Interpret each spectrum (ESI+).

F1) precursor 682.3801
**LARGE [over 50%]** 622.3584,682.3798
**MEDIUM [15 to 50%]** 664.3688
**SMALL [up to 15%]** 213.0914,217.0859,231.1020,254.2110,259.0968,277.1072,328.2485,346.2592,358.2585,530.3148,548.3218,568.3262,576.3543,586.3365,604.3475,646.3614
Ion formula probably C35H56NO12+. (p = 0.56). Retention 306 s.
Peak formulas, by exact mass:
  682.3798 = C35H56NO12+ precursor
  664.3688 = C35H54NO11+
  622.3584 = C33H52NO10+
  604.3475 = C33H50NO9+
  586.3365 = C33H48NO8+
  346.2592 = C18H36NO5+
  328.2485 = C18H34NO4+
  259.0968 = C15H15O4+

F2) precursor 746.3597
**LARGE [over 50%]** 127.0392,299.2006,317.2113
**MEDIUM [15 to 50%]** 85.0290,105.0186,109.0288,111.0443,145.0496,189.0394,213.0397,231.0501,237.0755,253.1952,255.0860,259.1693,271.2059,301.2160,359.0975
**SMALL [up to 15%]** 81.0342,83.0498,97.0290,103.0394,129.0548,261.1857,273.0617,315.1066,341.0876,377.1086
Ion formula probably C35H56NO16+. (p = 0.81). Retention 307 s.
Chance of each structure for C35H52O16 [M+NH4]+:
  C=C1CC23CCC4C(C)(C(=O)OC5OC(COC(=O)CC(=O)O)C(O)C(O)C5O)CCCC4(C)C2CCC1(OC1OC(CO)C(O)C(O)C1O)C3, p=0.07
  Elaeodendroside w, CC1OC(OC2CCC3(C=O)C4C(O)CC5(C)C(C6=CC(=O)OC6)CCC5(O)C4CCC3(O)C2)C(O)C(O)C1OC1OC(CO)C(O)C(O)C1O, p=0.05
  not listed, p=0.88
Peak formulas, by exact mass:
  377.1086 = C15H21O11+
  359.0975 = C15H19O10+
  341.0876 = C15H17O9+
  317.2113 = C20H29O3+
  315.1066 = C14H19O8+
  301.2160 = C20H29O2+
  299.2006 = C20H27O2+
  273.0617 = C11H13O8+
  271.2059 = C19H27O+
  261.1857 = C17H25O2+
  259.1693 = C17H23O2+
  255.0860 = C12H15O6+
  253.1952 = C19H25+
  237.0755 = C12H13O5+
  231.0501 = C9H11O7+
  213.0397 = C9H9O6+
  189.0394 = C7H9O6+
  145.0496 = C6H9O4+
  129.0548 = C6H9O3+
  127.0392 = C6H7O3+
  111.0443 = C6H7O2+
  109.0288 = C6H5O2+
  105.0186 = C3H5O4+
  103.0394 = C4H7O3+
  97.0290 = C5H5O2+
  85.0290 = C4H5O2+
  83.0498 = C5H7O+
  81.0342 = C5H5O+

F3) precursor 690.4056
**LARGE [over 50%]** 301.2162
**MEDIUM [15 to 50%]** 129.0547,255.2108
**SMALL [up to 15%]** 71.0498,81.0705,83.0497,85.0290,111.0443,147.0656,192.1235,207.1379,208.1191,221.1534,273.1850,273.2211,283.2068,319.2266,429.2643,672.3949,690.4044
C34H60NO13+; most likely C34H56O13 as [M+NH4]+. No structure assigned. (p = 0.86). Retention 308 s.
Peak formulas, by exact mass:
  690.4044 = C34H60NO13+ precursor
  319.2266 = C20H31O3+
  301.2162 = C20H29O2+
  273.2211 = C19H29O+
  255.2108 = C19H27+
  147.0656 = C6H11O4+
  129.0547 = C6H9O3+
  111.0443 = C6H7O2+
  85.0290 = C4H5O2+
  83.0497 = C5H7O+
  71.0498 = C4H7O+

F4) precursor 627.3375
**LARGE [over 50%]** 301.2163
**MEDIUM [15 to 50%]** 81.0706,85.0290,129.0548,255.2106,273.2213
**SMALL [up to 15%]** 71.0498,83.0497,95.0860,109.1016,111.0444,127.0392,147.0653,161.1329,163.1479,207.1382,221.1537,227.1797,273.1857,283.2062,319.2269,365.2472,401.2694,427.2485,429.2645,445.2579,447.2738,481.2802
C32H51O12+; most likely C32H50O12 as [M+H]+. No structure assigned. Class: Prenol lipids. (p = 0.82). Retention 309 s.
Peak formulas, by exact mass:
  481.2802 = C26H41O8+
  447.2738 = C26H39O6+
  445.2579 = C26H37O6+
  429.2645 = C26H37O5+
  319.2269 = C20H31O3+
  301.2163 = C20H29O2+
  283.2062 = C20H27O+
  273.2213 = C19H29O+
  255.2106 = C19H27+
  221.1537 = C14H21O2+
  207.1382 = C13H19O2+
  147.0653 = C6H11O4+
  129.0548 = C6H9O3+
  111.0444 = C6H7O2+
  85.0290 = C4H5O2+
  83.0497 = C5H7O+
  81.0706 = C6H9+
  71.0498 = C4H7O+

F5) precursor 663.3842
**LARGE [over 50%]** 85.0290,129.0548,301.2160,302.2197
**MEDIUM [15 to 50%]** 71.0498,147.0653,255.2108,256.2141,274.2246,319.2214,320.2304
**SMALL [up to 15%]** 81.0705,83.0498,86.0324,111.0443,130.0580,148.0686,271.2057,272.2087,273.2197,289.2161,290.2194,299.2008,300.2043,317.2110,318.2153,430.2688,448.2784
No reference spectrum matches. Formula candidates: C35H55N2O10+ (score 0.10, explains 92%). Low-mass fragments fit 129.0548 C6H9O3+, 111.0443 C6H7O2+, 85.0290 C4H5O2+, 83.0498 C5H7O+, 81.0705 C6H9+, 71.0498 C4H7O+. Retention 311 s.

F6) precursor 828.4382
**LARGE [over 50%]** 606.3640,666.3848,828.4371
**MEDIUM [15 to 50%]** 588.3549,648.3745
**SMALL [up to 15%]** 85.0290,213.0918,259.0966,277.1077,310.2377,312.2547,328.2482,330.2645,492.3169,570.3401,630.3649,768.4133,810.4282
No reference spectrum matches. No confident formula. Losses from the precursor: C6H10O5 to 666.3848, C6H12O6 to 648.3745. Retention 316 s.

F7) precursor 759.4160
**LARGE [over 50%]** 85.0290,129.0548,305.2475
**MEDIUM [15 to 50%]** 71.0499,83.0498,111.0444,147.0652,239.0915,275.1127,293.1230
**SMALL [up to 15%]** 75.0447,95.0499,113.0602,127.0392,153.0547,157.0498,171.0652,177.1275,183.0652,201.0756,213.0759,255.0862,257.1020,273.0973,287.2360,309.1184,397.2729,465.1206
C38H63O15+; most likely C38H62O15 as [M+H]+. No structure assigned. Class: Prenol lipids. (p = 0.80). Retention 316 s.
Chance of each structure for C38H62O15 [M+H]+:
  C=CC1(C)C=C2C(OC3OC(C)C(O)C(O)C3O)CC3C(C)(C)C(OC4OC(C)C(O)C(O)C4OC4OC(CO)C(O)C(O)C4O)CCC3(C)C2CC1, p=0.20
  C=C1CC23CCC4C(C)(C)CCCC4(C)C2CCC1(OC1OC(CO)C(O)C(OC2OC(CO)CC(O)C2O)C1OC1OC(CO)C(O)C(O)C1O)C3, p=0.03
  not listed, p=0.77
Peak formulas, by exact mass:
  397.2729 = C26H37O3+
  309.1184 = C12H21O9+
  305.2475 = C20H33O2+
  293.1230 = C12H21O8+
  287.2360 = C20H31O+
  275.1127 = C12H19O7+
  273.0973 = C12H17O7+
  257.1020 = C12H17O6+
  255.0862 = C12H15O6+
  239.0915 = C12H15O5+
  213.0759 = C10H13O5+
  201.0756 = C9H13O5+
  183.0652 = C9H11O4+
  177.1275 = C12H17O+
  171.0652 = C8H11O4+
  157.0498 = C7H9O4+
  153.0547 = C8H9O3+
  147.0652 = C6H11O4+
  129.0548 = C6H9O3+
  127.0392 = C6H7O3+
  113.0602 = C6H9O2+
  111.0444 = C6H7O2+
  95.0499 = C6H7O+
  85.0290 = C4H5O2+
  83.0498 = C5H7O+
  75.0447 = C3H7O2+
  71.0499 = C4H7O+

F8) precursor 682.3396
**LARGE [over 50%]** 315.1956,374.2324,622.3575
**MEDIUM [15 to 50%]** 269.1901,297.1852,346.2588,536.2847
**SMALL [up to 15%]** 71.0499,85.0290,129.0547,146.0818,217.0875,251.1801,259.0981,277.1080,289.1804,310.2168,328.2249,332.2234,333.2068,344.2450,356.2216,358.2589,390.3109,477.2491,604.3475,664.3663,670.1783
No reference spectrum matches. No confident formula. Losses from the precursor: C6H10O4 to 536.2847. Low-mass fragments fit 129.0547 C6H9O3+, 85.0290 C4H5O2+, 71.0499 C4H7O+. Retention 319 s.

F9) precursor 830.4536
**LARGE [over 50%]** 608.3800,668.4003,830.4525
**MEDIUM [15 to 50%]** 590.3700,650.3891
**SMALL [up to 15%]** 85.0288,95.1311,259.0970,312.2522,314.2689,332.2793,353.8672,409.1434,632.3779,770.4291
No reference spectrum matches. No confident formula. Losses from the precursor: C6H10O5 to 668.4003, C6H12O6 to 650.3891. Low-mass fragments fit 85.0288 C4H5O2+. Retention 321 s.

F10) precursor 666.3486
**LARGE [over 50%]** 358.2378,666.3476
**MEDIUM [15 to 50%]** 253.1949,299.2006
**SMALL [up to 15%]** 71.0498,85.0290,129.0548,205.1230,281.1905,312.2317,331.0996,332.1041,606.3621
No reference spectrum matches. Formula candidates: C34H52NO12+ (score 0.54, explains 100%). Assuming C34H52NO12+: fragments: 358.2378 C22H32NO3+, 312.2317 C21H30NO+, 299.2006 C20H27O2+, 253.1949 C19H25+, 129.0548 C6H9O3+, 85.0290 C4H5O2+, 71.0498 C4H7O+. Retention 322 s.

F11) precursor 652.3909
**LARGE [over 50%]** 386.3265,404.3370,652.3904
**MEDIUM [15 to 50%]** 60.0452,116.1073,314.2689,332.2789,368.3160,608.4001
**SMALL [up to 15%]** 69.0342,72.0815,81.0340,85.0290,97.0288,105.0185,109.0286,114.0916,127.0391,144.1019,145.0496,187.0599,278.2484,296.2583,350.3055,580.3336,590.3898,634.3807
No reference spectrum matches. Formula candidates: C31H58NO13+ (score 0.83, explains 100%). Assuming C31H58NO13+: fragment formulas: 634.3807 C31H56NO12+, 608.4001 C30H58NO11+, 590.3898 C30H56NO10+, 580.3336 C27H50NO12+, 404.3370 C22H46NO5+, 386.3265 C22H44NO4+, 368.3160 C22H42NO3+, 350.3055 C22H40NO2+, 332.2789 C18H38NO4+, 314.2689 C18H36NO3+, 296.2583 C18H34NO2+, 127.0391 C6H7O3+, 116.1073 C6H14NO+, 114.0916 C6H12NO+, 109.0286 C6H5O2+, 85.0290 C4H5O2+, 60.0452 C2H6NO+. Losses from the precursor: CO2 to 608.4001. Retention 324 s.

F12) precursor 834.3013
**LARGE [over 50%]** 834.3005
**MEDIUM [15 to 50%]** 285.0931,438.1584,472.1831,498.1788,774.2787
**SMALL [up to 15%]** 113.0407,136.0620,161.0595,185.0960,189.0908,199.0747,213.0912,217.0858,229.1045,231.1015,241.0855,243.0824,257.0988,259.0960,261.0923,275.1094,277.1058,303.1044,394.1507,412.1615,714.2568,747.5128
Ion formula probably C42H50NaO16+. What was isolated is the M+1 isotope of that ion. Retention 327 s.

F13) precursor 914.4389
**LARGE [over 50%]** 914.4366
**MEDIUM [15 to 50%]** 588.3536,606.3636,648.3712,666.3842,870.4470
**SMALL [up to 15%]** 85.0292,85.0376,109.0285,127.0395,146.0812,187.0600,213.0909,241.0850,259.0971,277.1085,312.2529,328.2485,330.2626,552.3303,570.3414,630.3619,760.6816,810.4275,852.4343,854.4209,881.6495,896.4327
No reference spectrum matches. No confident formula. Losses from the precursor: H2O to 896.4327, CO2 to 870.4470, C2H4O2 to 854.4209. Low-mass fragments fit 146.0812 C6H12NO3+, 127.0395 C6H7O3+, 85.0292 C4H5O2+. Retention 327 s.

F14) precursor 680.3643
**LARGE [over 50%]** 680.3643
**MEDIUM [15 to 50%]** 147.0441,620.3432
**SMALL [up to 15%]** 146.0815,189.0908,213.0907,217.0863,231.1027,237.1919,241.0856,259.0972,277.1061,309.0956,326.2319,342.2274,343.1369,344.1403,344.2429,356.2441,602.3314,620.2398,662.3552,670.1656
Ion formula probably C35H54NO12+. (p = 0.79). Retention 330 s.
Peak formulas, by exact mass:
  680.3643 = C35H54NO12+ precursor
  662.3552 = C35H52NO11+
  620.3432 = C33H50NO10+
  602.3314 = C33H48NO9+
  344.2429 = C18H34NO5+
  342.2274 = C18H32NO5+
  259.0972 = C15H15O4+
  147.0441 = C9H7O2+

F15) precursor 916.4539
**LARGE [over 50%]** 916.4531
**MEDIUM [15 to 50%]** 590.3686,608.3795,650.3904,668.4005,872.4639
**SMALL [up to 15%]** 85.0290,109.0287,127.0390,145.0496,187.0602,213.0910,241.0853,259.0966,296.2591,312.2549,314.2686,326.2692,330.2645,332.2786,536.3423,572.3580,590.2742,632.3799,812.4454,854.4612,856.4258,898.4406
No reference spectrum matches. No confident formula. Losses from the precursor: CO2 to 872.4639. Low-mass fragments fit 109.0287 C6H5O2+, 85.0290 C4H5O2+. Retention 331 s.

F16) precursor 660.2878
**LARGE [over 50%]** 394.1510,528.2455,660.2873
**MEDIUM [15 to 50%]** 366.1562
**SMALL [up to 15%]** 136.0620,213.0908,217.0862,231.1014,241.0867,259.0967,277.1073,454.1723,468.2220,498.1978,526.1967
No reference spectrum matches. Formula candidates: C30H46NO15+ (score 0.63, explains 94%). Assuming C30H46NO15+: fragments: 528.2455 C25H38NO11+, 454.1723 C21H28NO10+, 394.1510 C19H24NO8+, 366.1562 C18H24NO7+, 259.0967 C15H15O4+. Losses from the precursor: C5H8O4 to 528.2455. Retention 331 s.

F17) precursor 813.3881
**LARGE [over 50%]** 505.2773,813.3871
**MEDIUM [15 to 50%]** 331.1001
Ion formula probably C38H62NaO17+. (p = 0.79). Retention 336 s.
Peak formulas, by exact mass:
  813.3871 = C38H62NaO17+ precursor
  505.2773 = C26H42NaO8+
  331.1001 = C12H20NaO9+

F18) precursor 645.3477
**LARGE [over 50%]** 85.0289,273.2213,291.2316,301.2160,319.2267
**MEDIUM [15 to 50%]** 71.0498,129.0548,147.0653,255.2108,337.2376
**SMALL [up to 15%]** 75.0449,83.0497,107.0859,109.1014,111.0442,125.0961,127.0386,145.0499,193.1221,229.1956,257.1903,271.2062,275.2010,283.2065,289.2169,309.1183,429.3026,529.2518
C32H53O13+; most likely C32H52O13 as [M+H]+. No structure assigned. (p = 0.81). Retention 337 s.
Peak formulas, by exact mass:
  429.3026 = C27H41O4+
  337.2376 = C20H33O4+
  319.2267 = C20H31O3+
  309.1183 = C12H21O9+
  301.2160 = C20H29O2+
  291.2316 = C19H31O2+
  289.2169 = C19H29O2+
  283.2065 = C20H27O+
  275.2010 = C18H27O2+
  273.2213 = C19H29O+
  271.2062 = C19H27O+
  257.1903 = C18H25O+
  255.2108 = C19H27+
  229.1956 = C17H25+
  193.1221 = C12H17O2+
  147.0653 = C6H11O4+
  145.0499 = C6H9O4+
  129.0548 = C6H9O3+
  127.0386 = C6H7O3+
  125.0961 = C8H13O+
  111.0442 = C6H7O2+
  109.1014 = C8H13+
  107.0859 = C8H11+
  85.0289 = C4H5O2+
  83.0497 = C5H7O+
  75.0449 = C3H7O2+
  71.0498 = C4H7O+

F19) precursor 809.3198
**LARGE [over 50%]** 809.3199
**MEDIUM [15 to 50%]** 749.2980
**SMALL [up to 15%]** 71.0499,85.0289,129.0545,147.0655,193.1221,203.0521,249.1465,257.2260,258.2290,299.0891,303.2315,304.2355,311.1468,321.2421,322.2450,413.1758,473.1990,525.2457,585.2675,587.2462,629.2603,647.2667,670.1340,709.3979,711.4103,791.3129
C37H54NaO18+; most likely C37H54O18 as [M+Na]+. No structure assigned. (p = 0.82). Retention 338 s.
Peak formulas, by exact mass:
  809.3199 = C37H54NaO18+ precursor
  791.3129 = C37H52NaO17+
  749.2980 = C35H50NaO16+
  647.2667 = C31H44NaO13+
  629.2603 = C31H42NaO12+
  525.2457 = C28H38NaO8+
  473.1990 = C20H34NaO11+
  413.1758 = C27H25O4+
  311.1468 = C14H24NaO6+
  303.2315 = C20H31O2+
  299.0891 = C15H16NaO5+
  257.2260 = C19H29+
  249.1465 = C13H22NaO3+
  203.0521 = C6H12NaO6+
  193.1221 = C12H17O2+
  129.0545 = C6H9O3+
  85.0289 = C4H5O2+

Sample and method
Species: Stokesia
Mass spectrometer: Orbitrap Fusion
Study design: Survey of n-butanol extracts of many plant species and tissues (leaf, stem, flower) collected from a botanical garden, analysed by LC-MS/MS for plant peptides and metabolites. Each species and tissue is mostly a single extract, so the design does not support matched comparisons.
Setting: botanical garden, adult live plants
Material: leaf
Study: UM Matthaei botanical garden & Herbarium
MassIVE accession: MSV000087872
